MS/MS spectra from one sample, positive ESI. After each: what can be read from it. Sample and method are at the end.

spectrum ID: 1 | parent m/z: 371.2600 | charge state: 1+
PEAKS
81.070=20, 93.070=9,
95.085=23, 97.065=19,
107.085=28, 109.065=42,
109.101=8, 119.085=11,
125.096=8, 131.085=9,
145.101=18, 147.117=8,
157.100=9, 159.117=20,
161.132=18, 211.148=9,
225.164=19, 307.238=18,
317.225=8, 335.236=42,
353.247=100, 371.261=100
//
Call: Low-mass fragments fit 161.132 C12H17+, 159.117 C12H15+, 147.117 C11H15+, 145.101 C11H13+, 131.085 C10H11+, 119.085 C9H11+, 109.101 C8H13+, 109.065 C7H9O+, 107.085 C8H11+, 97.065 C6H9O+, 95.085 C7H11+, 93.070 C7H9+, 81.070 C6H9+. No confident formula. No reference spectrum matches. It comes off at 5.3 min.

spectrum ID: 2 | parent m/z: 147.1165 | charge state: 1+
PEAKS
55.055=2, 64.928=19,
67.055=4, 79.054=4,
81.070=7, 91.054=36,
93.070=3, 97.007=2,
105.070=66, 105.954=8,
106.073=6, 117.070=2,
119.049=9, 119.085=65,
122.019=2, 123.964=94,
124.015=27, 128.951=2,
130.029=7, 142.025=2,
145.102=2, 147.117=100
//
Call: Ion formula probably C11H15+. Estimated probability 0.89. It comes off at 5.4 min.
Annotated peaks: 79.054 = C6H7+ (loss of C5H8) | 81.070 = C6H9+ (loss of C5H6) | 91.054 = C7H7+ (loss of C4H8) | 105.070 = C8H9+ (loss of C3H6) | 119.085 = C9H11+ (loss of C2H4) | 147.117 = C11H15+ (precursor)

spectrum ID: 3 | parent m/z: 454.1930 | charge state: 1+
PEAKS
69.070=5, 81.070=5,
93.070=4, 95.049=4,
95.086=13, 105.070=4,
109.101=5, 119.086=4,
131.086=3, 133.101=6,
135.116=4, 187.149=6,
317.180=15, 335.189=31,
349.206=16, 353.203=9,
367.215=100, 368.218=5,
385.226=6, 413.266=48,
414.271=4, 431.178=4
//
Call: Low-mass fragments fit 133.101 C10H13+, 109.101 C8H13+, 95.086 C7H11+, 81.070 C6H9+. No confident formula. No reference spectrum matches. It comes off at 5.5 min.

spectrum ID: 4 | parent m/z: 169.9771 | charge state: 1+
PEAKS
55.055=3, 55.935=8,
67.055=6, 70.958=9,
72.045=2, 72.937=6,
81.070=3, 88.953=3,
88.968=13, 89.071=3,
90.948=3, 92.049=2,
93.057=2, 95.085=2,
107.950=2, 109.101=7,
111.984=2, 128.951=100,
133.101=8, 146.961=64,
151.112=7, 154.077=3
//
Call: Likely inorganic or metal-containing ion. Estimated probability 0.80. It comes off at 5.4 min.

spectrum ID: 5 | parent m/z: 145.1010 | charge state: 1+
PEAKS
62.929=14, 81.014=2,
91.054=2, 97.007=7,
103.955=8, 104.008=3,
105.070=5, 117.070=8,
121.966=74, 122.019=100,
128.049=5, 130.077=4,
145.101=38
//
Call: Ion formula probably C11H13+. May be an in-source fragment. Some main peaks are unassigned, so the spectrum may be mixed. It comes off at 5.5 min.

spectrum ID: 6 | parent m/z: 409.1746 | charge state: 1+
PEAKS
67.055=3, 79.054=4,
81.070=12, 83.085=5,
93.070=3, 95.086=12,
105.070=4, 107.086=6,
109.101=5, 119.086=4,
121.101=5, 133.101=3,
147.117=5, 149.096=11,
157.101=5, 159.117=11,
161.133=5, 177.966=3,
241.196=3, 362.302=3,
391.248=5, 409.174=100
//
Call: Ion formula probably C21H26N2NaO5+. This ion alone may not settle the call. Estimated probability 0.69. It comes off at 5.5 min.
Annotated peaks: 67.055 = C5H7+ | 79.054 = C6H7+ | 81.070 = C6H9+ | 83.085 = C6H11+ | 93.070 = C7H9+ | 95.086 = C7H11+ | 105.070 = C8H9+ | 107.086 = C8H11+ | 109.101 = C8H13+ | 119.086 = C9H11+ | 121.101 = C9H13+ | 133.101 = C10H13+ | 147.117 = C11H15+ | 149.096 = C10H13O+ | 157.101 = C12H13+ | 159.117 = C12H15+ | 161.133 = C12H17+ | 241.196 = C18H25+ | 409.174 = C21H26N2NaO5+ (precursor)

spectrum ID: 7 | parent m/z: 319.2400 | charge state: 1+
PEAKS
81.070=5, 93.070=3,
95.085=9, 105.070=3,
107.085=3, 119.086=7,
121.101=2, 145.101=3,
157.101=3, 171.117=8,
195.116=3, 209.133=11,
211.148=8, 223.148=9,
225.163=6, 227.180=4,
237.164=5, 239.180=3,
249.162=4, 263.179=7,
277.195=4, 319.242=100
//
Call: Ion formula probably C24H31+. Estimated probability 0.72. It comes off at 5.4 min.
Annotated peaks: 81.070 = C6H9+ | 93.070 = C7H9+ | 95.085 = C7H11+ | 105.070 = C8H9+ | 107.085 = C8H11+ | 119.086 = C9H11+ | 121.101 = C9H13+ | 145.101 = C11H13+ | 157.101 = C12H13+ | 171.117 = C13H15+ | 195.116 = C15H15+ | 209.133 = C16H17+ | 211.148 = C16H19+ | 223.148 = C17H19+ (loss of C7H12) | 225.163 = C17H21+ (loss of C7H10) | 227.180 = C17H23+ (loss of C7H8) | 237.164 = C18H21+ (loss of C6H10) | 239.180 = C18H23+ (loss of C6H8) | 263.179 = C20H23+ (loss of C4H8) | 277.195 = C21H25+ (loss of C3H6) | 319.242 = C24H31+ (precursor)

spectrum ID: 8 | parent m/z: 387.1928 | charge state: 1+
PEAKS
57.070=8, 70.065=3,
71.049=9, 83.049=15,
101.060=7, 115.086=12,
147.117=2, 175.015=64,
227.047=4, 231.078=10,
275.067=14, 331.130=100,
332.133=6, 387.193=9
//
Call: Ion formula probably C21H27N2O5+. Estimated probability 0.75. It comes off at 5.5 min.
Annotated peaks: 57.070 = C4H9+ | 71.049 = C4H7O+ | 83.049 = C5H7O+ | 101.060 = C5H9O2+ | 115.086 = C5H11N2O+ | 275.067 = C13H11N2O5+ | 331.130 = C17H19N2O5+ (loss of C4H8) | 387.193 = C21H27N2O5+ (precursor)

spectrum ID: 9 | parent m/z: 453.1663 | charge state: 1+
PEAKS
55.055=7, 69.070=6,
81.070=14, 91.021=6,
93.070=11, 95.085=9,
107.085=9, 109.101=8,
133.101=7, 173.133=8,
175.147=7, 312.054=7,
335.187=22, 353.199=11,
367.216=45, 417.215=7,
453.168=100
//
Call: Ion formula probably C24H30KO6+. A better scan would help confirm this. It comes off at 5.6 min.

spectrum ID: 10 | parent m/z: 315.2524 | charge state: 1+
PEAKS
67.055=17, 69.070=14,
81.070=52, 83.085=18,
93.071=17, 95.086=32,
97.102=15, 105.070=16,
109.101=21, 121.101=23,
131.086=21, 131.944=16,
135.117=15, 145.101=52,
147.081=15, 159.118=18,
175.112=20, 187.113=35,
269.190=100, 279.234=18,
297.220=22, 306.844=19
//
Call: The ion is C18H35O4+. Estimated probability 0.94. It comes off at 5.3 min.
Annotated peaks: 67.055 = C5H7+ | 69.070 = C5H9+ | 81.070 = C6H9+ | 83.085 = C6H11+ | 93.071 = C7H9+ | 95.086 = C7H11+ | 97.102 = C7H13+ | 105.070 = C8H9+ | 109.101 = C8H13+ | 121.101 = C9H13+ | 131.086 = C10H11+ | 135.117 = C10H15+ | 145.101 = C11H13+ | 147.081 = C10H11O+ | 159.118 = C12H15+

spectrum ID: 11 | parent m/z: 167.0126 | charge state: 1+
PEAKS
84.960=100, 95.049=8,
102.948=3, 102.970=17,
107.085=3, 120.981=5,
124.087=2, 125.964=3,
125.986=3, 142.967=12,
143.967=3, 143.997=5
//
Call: Likely inorganic or metal-containing ion. Estimated probability 0.80. It comes off at 5.5 min.

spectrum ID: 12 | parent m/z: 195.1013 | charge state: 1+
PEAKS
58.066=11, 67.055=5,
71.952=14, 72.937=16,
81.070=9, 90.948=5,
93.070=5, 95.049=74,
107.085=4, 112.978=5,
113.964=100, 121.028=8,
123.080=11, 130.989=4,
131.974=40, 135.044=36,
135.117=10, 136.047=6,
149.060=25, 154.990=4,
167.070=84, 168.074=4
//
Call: C11H15O3+; most likely C11H14O3 as [M+H]+. No structure assigned. Likely class: Benzene and substituted derivatives. Estimated probability 0.79. It comes off at 5.6 min.
Annotated peaks: 67.055 = C5H7+ | 81.070 = C6H9+ | 93.070 = C7H9+ | 95.049 = C6H7O+ | 107.085 = C8H11+ (loss of C3H4O3) | 121.028 = C7H5O2+ (loss of C4H10O) | 123.080 = C8H11O+ (loss of C3H4O2) | 135.044 = C8H7O2+ (loss of C3H8O) | 149.060 = C9H9O2+ (loss of C2H6O) | 167.070 = C9H11O3+ (loss of C2H4)
Chance of each structure for C11H14O3 [M+H]+: Ethyl 4-ethoxybenzoate, CCOC(=O)c1ccc(OCC)cc1 (0.44) | none of these (0.56)

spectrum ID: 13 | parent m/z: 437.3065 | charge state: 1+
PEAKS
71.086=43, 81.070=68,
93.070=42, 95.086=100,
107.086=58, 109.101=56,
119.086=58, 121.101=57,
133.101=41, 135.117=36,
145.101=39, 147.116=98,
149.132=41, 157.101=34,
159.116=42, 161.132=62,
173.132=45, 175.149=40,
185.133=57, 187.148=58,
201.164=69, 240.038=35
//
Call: Ion formula probably C29H41O3+. A better scan would help confirm this. Estimated probability 0.82. It comes off at 5.3 min.
Annotated peaks: 71.086 = C5H11+ | 81.070 = C6H9+ | 93.070 = C7H9+ | 95.086 = C7H11+ | 107.086 = C8H11+ | 109.101 = C8H13+ | 119.086 = C9H11+ | 121.101 = C9H13+ | 133.101 = C10H13+ | 135.117 = C10H15+ | 145.101 = C11H13+ | 147.116 = C11H15+ | 149.132 = C11H17+ | 157.101 = C12H13+ | 159.116 = C12H15+ | 161.132 = C12H17+ | 173.132 = C13H17+ | 175.149 = C13H19+ | 185.133 = C14H17+ | 187.148 = C14H19+ | 201.164 = C15H21+
Chance of each structure for C29H40O3 [M+H]+: CC(OC(=O)c1ccccc1)C1CCC2C3CC=C4CC(C)(O)CCC4(C)C3CCC12C (0.12) | CC1(C)CCCC2(C)C1CC(OC(=O)C=Cc1ccccc1)C13CCC(CC21)C(C)(O)C3 (0.06) | CC1(C)CCCC2(COC(=O)C=Cc3ccccc3)C1CCC13CCC(CC12)C(C)(O)C3 (0.06) | none of these (0.76)

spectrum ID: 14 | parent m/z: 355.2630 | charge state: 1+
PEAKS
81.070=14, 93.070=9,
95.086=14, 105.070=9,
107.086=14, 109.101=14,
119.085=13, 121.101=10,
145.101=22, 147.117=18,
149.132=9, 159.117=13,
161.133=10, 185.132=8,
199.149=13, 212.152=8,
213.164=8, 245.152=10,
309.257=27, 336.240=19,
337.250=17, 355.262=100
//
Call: [M+H-2H2O]+ of C24H38O4; best candidate, uncertain: 12-Ketolithocholic acid, CC(CCC(=O)O)C1CCC2C3CCC4CC(O)CCC4(C)C3CC(=O)C12C. Estimated probability 0.59. It comes off at 5.5 min.
Annotated peaks: 81.070 = C6H9+ | 93.070 = C7H9+ | 95.086 = C7H11+ | 105.070 = C8H9+ | 107.086 = C8H11+ | 109.101 = C8H13+ | 119.085 = C9H11+ | 121.101 = C9H13+ | 145.101 = C11H13+ | 147.117 = C11H15+ | 149.132 = C11H17+ | 159.117 = C12H15+ | 161.133 = C12H17+ | 185.132 = C14H17+ | 199.149 = C15H19+ | 213.164 = C16H21+ | 309.257 = C23H33+ (loss of CH2O2) | 355.262 = C24H35O2+ (precursor)
Chance of each structure for C24H38O4 [M+H-2H2O]+: 12-Ketolithocholic acid, CC(CCC(=O)O)C1CCC2C3CCC4CC(O)CCC4(C)C3CC(=O)C12C (0.59) | none of these (0.41)

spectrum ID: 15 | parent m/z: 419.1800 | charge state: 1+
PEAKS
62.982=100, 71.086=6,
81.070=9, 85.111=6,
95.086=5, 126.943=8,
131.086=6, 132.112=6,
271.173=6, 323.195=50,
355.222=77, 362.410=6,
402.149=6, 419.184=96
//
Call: Low-mass fragments fit 131.086 C10H11+, 95.086 C7H11+, 81.070 C6H9+, 71.086 C5H11+. No confident formula. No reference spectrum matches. It comes off at 5.5 min.

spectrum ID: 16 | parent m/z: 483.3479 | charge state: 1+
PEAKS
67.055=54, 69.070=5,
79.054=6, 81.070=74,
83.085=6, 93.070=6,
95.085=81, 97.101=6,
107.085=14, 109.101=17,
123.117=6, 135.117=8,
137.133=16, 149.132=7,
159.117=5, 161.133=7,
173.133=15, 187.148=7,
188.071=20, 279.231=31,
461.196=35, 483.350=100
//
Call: Low-mass fragments fit 173.133 C13H17+, 161.133 C12H17+, 159.117 C12H15+, 137.133 C10H17+, 135.117 C10H15+, 123.117 C9H15+, 109.101 C8H13+, 107.085 C8H11+, 97.101 C7H13+, 95.085 C7H11+, 93.070 C7H9+, 83.085 C6H11+, 81.070 C6H9+, 79.054 C6H7+, 69.070 C5H9+, 67.055 C5H7+. Ranked ion formulas (unconfirmed): C31H47O4+ 0.30. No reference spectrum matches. It comes off at 5.5 min.

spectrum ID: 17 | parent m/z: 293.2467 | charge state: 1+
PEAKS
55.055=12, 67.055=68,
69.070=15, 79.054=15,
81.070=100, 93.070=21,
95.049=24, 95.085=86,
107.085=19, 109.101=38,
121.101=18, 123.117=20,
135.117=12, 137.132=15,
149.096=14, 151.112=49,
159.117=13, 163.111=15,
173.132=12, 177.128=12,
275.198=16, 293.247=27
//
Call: A weak lead: FA 18:3 methyl ester, C19H32O2, [M+H]+. Estimated probability 0.83. It comes off at 5.3 min.
Annotated peaks: 55.055 = C4H7+ | 67.055 = C5H7+ | 69.070 = C5H9+ | 79.054 = C6H7+ | 81.070 = C6H9+ | 93.070 = C7H9+ | 95.049 = C6H7O+ | 95.085 = C7H11+ | 107.085 = C8H11+ | 109.101 = C8H13+ | 121.101 = C9H13+ | 123.117 = C9H15+ | 135.117 = C10H15+ | 137.132 = C10H17+ | 149.096 = C10H13O+ | 151.112 = C10H15O+ | 159.117 = C12H15+ | 163.111 = C11H15O+ | 177.128 = C12H17O+ | 293.247 = C19H33O2+ (precursor)

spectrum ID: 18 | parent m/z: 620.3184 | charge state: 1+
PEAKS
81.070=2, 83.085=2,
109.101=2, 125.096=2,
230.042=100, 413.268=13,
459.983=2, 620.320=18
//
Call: Ion formula probably C29H51NO11P+. This ion alone may not settle the call. Estimated probability 0.70. It comes off at 5.6 min.
Annotated peaks: 230.042 = C5H13NO7P+ | 413.268 = C26H37O4+ | 620.320 = C29H51NO11P+ (precursor)

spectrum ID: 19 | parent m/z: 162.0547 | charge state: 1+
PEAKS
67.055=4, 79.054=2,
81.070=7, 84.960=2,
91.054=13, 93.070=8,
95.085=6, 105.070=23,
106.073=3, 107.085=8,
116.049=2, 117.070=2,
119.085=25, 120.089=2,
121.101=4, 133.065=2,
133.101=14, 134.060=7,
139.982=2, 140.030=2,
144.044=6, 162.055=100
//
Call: C9H8NO2+; most likely C9H7NO2 as [M+H]+. No structure assigned. It comes off at 5.3 min.

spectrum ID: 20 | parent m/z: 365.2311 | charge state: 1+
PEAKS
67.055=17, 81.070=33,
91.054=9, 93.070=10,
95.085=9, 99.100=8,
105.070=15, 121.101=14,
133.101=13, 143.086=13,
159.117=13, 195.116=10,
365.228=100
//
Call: Ranked ion formulas (unconfirmed): C21H33O5+ 0.83. Top candidate: [M+H]+ of C21H32O5. Assuming C21H33O5+: peaks explained: 195.116 C15H15+, 159.117 C12H15+, 143.086 C11H11+, 133.101 C10H13+, 121.101 C9H13+, 105.070 C8H9+, 95.085 C7H11+, 93.070 C7H9+, 91.054 C7H7+, 81.070 C6H9+, 67.055 C5H7+. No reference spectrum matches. It comes off at 5.3 min.

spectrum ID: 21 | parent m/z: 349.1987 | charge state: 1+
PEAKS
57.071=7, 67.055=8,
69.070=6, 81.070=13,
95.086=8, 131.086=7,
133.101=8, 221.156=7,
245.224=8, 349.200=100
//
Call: C18H30NaO5+; most likely C18H30O5 as [M+Na]+. No structure assigned. A better scan would help confirm this. Estimated probability 0.81. It comes off at 5.6 min.
Annotated peaks: 57.071 = C4H9+ | 67.055 = C5H7+ | 69.070 = C5H9+ | 81.070 = C6H9+ | 95.086 = C7H11+ | 131.086 = C10H11+ | 133.101 = C10H13+ | 349.200 = C18H30NaO5+ (precursor)

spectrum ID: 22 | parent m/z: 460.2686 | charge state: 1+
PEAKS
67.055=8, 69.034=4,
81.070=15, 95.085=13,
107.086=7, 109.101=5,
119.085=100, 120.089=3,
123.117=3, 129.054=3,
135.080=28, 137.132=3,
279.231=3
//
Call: Ion formula probably C26H38NO6+. A better scan would help confirm this. Estimated probability 0.70. It comes off at 5.6 min.
Annotated peaks: 67.055 = C5H7+ | 69.034 = C4H5O+ | 81.070 = C6H9+ | 95.085 = C7H11+ | 107.086 = C8H11+ | 109.101 = C8H13+ | 119.085 = C9H11+ | 135.080 = C9H11O+

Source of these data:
Source: Mus musculus
Instrument: Q Exactive
Sleep: ad libitum
Method: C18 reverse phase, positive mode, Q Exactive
Material: stool
Treatment: BBS (control)
Extract: methanol-water (1:1)
Strain: C57BL/6N
Time: surgery
Latitude and longitude as deposited: 42.06 N, 87.67 W
Title: ONR Primary - Stool
Accession: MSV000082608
